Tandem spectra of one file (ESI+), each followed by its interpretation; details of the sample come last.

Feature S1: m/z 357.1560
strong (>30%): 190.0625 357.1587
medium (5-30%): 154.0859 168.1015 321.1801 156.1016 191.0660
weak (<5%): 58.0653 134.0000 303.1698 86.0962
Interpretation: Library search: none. Ranked ion formulas (unconfirmed): C16H26N2O5P+ (score 0.10, explains 88%). Low-mass fragments fit 156.1016 C8H14NO2+, 154.0859 C8H12NO2+. Retention 4.7 min.

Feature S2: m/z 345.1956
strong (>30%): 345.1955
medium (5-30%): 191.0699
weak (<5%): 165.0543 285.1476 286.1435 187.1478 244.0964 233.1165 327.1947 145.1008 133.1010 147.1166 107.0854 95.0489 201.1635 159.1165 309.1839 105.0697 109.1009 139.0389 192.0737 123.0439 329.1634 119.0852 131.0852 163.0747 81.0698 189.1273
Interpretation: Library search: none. Formula: undetermined. Low-mass fragments fit 159.1165 C12H15+, 147.1166 C11H15+, 145.1008 C11H13+, 139.0389 C7H7O3+, 109.1009 C8H13+, 107.0854 C8H11+, 105.0697 C8H9+, 95.0489 C6H7O+. Retention 4.9 min.

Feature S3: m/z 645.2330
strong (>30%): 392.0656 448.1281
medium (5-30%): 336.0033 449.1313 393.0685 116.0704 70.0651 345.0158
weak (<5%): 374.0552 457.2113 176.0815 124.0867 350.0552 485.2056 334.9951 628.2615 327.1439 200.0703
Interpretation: Ion formula probably C33H39O13+. The selected precursor is its M+2 isotope peak. Retention 4.9 min.

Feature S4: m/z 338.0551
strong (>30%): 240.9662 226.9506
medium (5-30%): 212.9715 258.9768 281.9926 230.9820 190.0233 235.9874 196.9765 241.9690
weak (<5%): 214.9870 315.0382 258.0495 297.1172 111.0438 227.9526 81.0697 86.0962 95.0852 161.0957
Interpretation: Likely inorganic or metal-containing ion. Retention 4.7 min.

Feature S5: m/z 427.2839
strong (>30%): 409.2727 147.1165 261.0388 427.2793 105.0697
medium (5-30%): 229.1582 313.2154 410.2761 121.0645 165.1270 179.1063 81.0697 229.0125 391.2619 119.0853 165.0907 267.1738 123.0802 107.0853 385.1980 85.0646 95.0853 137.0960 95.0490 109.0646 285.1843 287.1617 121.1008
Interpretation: Fragment formulas: 409.2727 C27H37O3+, 313.2154 C21H29O2+, 229.1582 C16H21O+, 147.1165 C11H15+, 121.0645 C8H9O+, 105.0697 C8H9+. Ion C27H39O4+, likely [M+H]+ of C27H38O4; structure open. Retention 4.8 min.

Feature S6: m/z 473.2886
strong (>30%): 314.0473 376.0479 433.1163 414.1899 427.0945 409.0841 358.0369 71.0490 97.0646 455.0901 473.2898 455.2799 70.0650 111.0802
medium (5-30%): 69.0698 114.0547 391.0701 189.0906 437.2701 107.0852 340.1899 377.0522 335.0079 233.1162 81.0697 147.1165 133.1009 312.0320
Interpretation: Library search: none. Formula: undetermined. Low-mass fragments fit 114.0547 C5H8NO2+, 111.0802 C7H11O+, 107.0852 C8H11+, 97.0646 C6H9O+, 81.0697 C6H9+, 71.0490 C4H7O+, 70.0650 C4H8N+, 69.0698 C5H9+. Retention 4.7 min.

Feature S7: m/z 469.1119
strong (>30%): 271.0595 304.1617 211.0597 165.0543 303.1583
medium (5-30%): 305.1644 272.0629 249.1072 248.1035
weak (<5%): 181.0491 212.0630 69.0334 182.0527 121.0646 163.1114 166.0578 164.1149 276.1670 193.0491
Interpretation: Ion C24H21O10+, likely [M+H]+ of C24H20O10; structure open. A better scan would help confirm this. Retention 4.9 min.

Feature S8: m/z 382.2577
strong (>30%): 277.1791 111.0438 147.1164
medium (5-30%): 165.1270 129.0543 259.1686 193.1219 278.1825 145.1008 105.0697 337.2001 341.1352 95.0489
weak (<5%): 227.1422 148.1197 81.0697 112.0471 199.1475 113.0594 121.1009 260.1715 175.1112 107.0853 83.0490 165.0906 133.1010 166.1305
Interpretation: Main product ions: 277.1791 C17H25O3+, 193.1219 C12H17O2+, 165.1270 C11H17O+, 147.1164 C11H15+, 129.0543 C6H9O3+, 111.0438 C6H7O2+. Ion C21H36NO5+, likely [M+NH4]+ of C21H32O5; structure open. Retention 4.8 min.

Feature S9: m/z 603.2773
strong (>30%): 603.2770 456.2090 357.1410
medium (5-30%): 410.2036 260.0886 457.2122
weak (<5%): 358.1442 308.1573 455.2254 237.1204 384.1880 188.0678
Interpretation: Assigned ions: 456.2090 C22H31N3NaO6+, 410.2036 C21H29N3NaO4+. Ion formula probably C31H40N4NaO7+. Retention 4.8 min.

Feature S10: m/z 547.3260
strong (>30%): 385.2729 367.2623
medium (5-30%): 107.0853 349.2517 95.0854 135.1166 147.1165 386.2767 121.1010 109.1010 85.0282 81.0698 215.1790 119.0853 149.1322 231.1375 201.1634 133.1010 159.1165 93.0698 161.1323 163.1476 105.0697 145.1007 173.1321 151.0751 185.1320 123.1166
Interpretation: Peaks explained: 385.2729 C25H37O3+, 367.2623 C25H35O2+. Ion C31H47O8+, likely [M+H]+ of C31H46O8; structure open. Retention 4.9 min.

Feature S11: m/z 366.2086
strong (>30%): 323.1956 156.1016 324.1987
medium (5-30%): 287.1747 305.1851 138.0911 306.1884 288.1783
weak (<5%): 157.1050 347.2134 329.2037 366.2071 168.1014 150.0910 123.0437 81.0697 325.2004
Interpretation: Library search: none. Formula: undetermined. Low-mass fragments fit 156.1016 C8H14NO2+, 138.0911 C8H12NO+. Retention 4.8 min.

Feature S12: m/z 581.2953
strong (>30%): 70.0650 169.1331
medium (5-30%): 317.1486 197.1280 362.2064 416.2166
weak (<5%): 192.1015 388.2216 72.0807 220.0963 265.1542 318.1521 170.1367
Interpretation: Ion formula probably C31H41N4O7+. A better scan would help confirm this. Retention 4.8 min.

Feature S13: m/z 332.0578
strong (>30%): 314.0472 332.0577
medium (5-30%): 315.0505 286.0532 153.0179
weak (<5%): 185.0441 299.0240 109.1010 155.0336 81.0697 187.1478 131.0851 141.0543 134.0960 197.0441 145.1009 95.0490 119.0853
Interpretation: Fragments: 314.0472 C16H12NO4S+, 286.0532 C15H12NO3S+, 185.0441 C8H9O5+, 153.0179 C7H5O4+. Ion formula probably C16H14NO5S+. Retention 4.7 min.
Structure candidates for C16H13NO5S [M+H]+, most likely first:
Altenusinoide B, COc1cc(O)c(C(=O)O)c(-c2cc(O)c3ncsc3c2C)c1: 0.16
Altenusinoide A, COc1cc(O)c(C(=O)O)c(-c2c(C)cc(O)c3ncsc23)c1: 0.10
none of these: 0.74

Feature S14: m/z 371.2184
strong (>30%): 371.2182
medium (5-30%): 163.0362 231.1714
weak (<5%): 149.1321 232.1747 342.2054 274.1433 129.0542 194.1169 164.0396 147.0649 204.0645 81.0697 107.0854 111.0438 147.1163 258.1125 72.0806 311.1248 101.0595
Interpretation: Main product ions: 231.1714 C14H24NaO+, 163.0362 C7H8NaO3+, 149.1321 C11H17+, 129.0542 C6H9O3+. Ion C21H32NaO4+, likely [M+Na]+ of C21H32O4; structure open. Retention 4.8 min.
Structure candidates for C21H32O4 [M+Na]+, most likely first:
ACTG toxin B, CC(C)=CCC=C(C)C1CCC(C)(O)C1CC1=C(O)CCC(O)C1=O: 0.04
CC(C)=CCCC(C)C1(O)CCC2(C)OC3=C(CC21)C(=O)C(O)CC3: 0.04
Tricycloalternarene I, CC(C)=CCCC(C)(O)C1CCC2(C)OC3=C(CC12)C(=O)C(O)CC3: 0.04
none of these: 0.88

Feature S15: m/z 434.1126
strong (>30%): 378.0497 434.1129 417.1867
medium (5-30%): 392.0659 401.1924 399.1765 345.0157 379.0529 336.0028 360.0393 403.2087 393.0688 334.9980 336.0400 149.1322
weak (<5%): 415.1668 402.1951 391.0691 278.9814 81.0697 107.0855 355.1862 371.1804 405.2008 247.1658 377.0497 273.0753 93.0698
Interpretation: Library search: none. Formula: undetermined. Losses from the precursor: C3H6 to 392.0659, C4H8 to 378.0497. Low-mass fragments fit 149.1322 C11H17+. Retention 4.8 min.

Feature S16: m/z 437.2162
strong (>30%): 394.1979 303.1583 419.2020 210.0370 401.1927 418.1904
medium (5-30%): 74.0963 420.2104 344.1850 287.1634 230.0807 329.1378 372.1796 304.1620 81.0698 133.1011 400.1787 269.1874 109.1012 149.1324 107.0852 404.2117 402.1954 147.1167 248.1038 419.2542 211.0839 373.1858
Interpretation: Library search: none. Formula: undetermined. Low-mass fragments fit 149.1324 C11H17+, 147.1167 C11H15+, 109.1012 C8H13+, 107.0852 C8H11+, 81.0698 C6H9+, 74.0963 C4H12N+. Retention 4.9 min.

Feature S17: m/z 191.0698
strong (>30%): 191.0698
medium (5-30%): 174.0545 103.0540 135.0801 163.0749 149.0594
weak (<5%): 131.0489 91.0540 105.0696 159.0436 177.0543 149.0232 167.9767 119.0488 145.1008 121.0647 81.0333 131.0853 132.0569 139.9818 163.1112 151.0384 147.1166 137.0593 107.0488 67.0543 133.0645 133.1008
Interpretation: Fragments: 163.0749 C10H11O2+, 149.0594 C9H9O2+, 135.0801 C9H11O+, 131.0489 C9H7O+, 103.0540 C8H7+, 91.0540 C7H7+. Ion formula C11H11O3+; adduct and structure open. Retention 4.8 min.

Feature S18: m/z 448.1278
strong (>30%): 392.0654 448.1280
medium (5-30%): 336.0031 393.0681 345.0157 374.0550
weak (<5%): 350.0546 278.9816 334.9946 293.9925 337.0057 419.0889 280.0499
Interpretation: Likely metal adduct ion. Retention 4.7 min.

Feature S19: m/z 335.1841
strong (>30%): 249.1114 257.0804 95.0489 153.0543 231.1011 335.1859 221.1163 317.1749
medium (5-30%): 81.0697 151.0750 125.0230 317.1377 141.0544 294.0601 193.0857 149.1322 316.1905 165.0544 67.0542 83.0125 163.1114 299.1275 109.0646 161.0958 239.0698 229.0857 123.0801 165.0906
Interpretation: Ion formula probably C19H27O5+. A better scan would help confirm this. Retention 4.7 min.
Structure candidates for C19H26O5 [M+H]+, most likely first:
Methyl nortricycloalternarate, COC(=O)CCC(C)C1=CCC2(C)OC3=C(CC12)C(=O)CCC3O: 0.10
none of these: 0.90

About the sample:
Source: Alternaria
Instrument: Q Exactive
Preparation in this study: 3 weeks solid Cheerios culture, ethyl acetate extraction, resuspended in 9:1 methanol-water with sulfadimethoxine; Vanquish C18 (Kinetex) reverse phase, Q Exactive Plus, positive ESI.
Time: 3 weeks
Material: fungal culture extract
Extract: ethyl acetate
Method: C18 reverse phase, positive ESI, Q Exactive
Data set: Chemical and Genetic Fungal Diversity
